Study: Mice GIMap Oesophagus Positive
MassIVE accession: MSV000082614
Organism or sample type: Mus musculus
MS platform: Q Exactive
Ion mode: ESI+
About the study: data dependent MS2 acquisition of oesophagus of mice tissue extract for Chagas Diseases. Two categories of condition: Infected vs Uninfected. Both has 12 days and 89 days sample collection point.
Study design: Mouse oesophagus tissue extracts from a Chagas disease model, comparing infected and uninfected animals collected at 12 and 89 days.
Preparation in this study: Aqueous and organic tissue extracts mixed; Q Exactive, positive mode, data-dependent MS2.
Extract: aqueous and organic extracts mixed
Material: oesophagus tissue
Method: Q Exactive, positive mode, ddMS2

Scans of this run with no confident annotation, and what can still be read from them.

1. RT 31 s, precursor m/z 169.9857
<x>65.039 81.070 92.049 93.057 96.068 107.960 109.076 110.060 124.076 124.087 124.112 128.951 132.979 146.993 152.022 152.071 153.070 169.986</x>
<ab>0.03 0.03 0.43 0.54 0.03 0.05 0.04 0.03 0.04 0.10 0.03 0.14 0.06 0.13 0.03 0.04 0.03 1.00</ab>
Not annotated.

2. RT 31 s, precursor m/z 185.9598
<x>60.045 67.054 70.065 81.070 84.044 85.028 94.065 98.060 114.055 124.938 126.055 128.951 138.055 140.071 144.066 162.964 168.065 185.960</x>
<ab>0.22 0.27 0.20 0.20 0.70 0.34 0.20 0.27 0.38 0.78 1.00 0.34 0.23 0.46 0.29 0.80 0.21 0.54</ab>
No annotation.

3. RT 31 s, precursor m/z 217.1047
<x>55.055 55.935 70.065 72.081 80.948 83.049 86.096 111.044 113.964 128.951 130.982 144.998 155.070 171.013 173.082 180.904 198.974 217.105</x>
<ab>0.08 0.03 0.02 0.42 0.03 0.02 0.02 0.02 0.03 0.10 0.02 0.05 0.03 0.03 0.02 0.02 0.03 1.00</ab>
Best ion formula, uncertain: C8H18NaO5+. This scan alone may not settle the call.

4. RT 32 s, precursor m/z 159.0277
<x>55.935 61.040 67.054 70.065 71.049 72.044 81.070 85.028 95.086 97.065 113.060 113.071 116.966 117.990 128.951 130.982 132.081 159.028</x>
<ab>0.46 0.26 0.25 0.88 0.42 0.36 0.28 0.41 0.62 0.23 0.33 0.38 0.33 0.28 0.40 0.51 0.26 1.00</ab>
Neutral losses: C2H2O3 to 85.028. Fragments with one fitting formula: 85.028 C4H5O2+, 71.049 C4H7O+.

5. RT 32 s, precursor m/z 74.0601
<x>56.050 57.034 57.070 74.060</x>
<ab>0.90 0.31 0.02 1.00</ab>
<label>"C3H6N+" "C3H5O+" "" "precursor"</label>
Likely formula C3H7NO ([M+H]+, ion C3H8NO+).
Structure candidates for C3H7NO [M+H]+, most likely first: 0.32 Aminoacetone, CC(=O)CN | 0.68 other

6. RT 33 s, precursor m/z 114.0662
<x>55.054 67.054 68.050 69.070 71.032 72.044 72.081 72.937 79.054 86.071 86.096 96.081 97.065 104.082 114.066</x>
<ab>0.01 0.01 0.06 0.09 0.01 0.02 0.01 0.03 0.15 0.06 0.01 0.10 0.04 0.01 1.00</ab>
The ion is C4H8N3O+.

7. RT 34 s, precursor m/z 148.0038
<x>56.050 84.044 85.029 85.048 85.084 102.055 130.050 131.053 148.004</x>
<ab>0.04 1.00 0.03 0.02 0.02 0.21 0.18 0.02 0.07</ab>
The ion is C2H7NNaO3S+. This ion alone may not settle the call. Much of the strong signal is not assigned to this ion.

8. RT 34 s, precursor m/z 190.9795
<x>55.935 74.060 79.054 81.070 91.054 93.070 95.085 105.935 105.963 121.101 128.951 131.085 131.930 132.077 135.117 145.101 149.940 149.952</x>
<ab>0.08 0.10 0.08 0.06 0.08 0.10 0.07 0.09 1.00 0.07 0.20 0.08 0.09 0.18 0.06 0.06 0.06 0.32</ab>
Reads as inorganic or metal-containing ion. This scan alone may not settle the call.

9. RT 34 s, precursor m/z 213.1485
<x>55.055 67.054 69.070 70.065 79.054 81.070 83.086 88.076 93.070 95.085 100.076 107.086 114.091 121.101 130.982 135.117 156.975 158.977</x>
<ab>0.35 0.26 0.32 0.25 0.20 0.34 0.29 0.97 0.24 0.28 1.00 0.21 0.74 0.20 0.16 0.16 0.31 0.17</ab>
Fragments with one fitting formula: 135.117 C10H15+, 121.101 C9H13+, 107.086 C8H11+, 95.085 C7H11+, 93.070 C7H9+, 83.086 C6H11+, 81.070 C6H9+, 79.054 C6H7+, 69.070 C5H9+, 67.054 C5H7+, 55.055 C4H7+.

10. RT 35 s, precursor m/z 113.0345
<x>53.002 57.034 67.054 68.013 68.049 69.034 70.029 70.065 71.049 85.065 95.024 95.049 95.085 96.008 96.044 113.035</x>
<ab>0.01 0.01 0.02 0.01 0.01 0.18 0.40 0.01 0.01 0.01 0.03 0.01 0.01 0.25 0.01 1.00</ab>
<label>"" "" "" "" "" "" "C3H4NO+" "" "" "" "C4H3N2O+" "" "" "C4H2NO2+" "" "precursor"</label>
[M+H]+ of C4H4N2O2; best candidate, uncertain: Uracil, O=c1cc[nH]c(=O)[nH]1. Likely class: Diazines.
Structure candidates for C4H4N2O2 [M+H]+, most likely first: 0.58 Uracil, O=c1cc[nH]c(=O)[nH]1 | 0.42 other

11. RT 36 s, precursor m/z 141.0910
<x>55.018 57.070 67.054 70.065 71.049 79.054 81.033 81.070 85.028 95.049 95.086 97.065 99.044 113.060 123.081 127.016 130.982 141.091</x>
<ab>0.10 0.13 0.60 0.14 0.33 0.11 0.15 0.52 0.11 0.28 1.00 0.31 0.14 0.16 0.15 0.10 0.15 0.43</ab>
Neutral losses: C2H4 to 113.060, CH2O2 to 95.086, C2H6O to 95.049, C2H4O2 to 81.070. Fragments with one fitting formula: 123.081 C8H11O+, 113.060 C6H9O2+, 99.044 C5H7O2+, 97.065 C6H9O+, 95.086 C7H11+, 95.049 C6H7O+, 85.028 C4H5O2+, 81.070 C6H9+, 81.033 C5H5O+, 79.054 C6H7+, 71.049 C4H7O+, 70.065 C4H8N+, 67.054 C5H7+, 57.070 C4H9+, 55.018 C3H3O+.

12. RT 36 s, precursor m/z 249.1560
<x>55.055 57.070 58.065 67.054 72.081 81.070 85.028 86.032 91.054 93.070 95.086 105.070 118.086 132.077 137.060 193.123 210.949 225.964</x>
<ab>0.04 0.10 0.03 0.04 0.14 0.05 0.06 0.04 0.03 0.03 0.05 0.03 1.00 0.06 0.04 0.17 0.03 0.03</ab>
Fragments with one fitting formula: 118.086 C5H12NO2+, 95.086 C7H11+, 85.028 C4H5O2+, 72.081 C4H10N+, 57.070 C4H9+. Formula candidates: C9H21N4O4+, score 0.13.

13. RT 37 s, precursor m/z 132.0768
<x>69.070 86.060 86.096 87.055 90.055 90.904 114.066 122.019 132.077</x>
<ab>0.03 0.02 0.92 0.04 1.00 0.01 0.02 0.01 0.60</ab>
<label>"" "" "" "" "C3H8NO2+" "" "" "" "precursor"</label>
Likely Creatine, CN(CC(=O)O)C(=N)N (C4H9N3O2, [M+H]+).
Structure candidates for C4H9N3O2 [M+H]+, most likely first: 0.87 Creatine, CN(CC(=O)O)C(=N)N | 0.13 other

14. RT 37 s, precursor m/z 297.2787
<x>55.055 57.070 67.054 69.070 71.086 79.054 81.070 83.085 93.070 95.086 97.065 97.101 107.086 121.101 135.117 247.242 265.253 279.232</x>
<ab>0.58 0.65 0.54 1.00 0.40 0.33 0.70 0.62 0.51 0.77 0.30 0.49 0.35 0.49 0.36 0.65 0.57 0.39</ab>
<label>"C4H7+" "C4H9+" "C5H7+" "C5H9+" "C5H11+" "C6H7+" "C6H9+" "C6H11+" "C7H9+" "C7H11+" "C6H9O+" "C7H13+" "C8H11+" "C9H13+" "C10H15+" "C18H31+" "C18H33O+" ""</label>
A weak lead: FA 18:1 methyl ester, C19H36O2, [M+H]+.

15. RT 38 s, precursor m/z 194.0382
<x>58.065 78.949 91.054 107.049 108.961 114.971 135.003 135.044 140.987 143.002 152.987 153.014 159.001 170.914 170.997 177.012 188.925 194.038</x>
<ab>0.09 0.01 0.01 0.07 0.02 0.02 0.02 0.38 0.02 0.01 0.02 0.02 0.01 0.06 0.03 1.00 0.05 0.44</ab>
Likely iron adduct ion: FeC9H14O+.
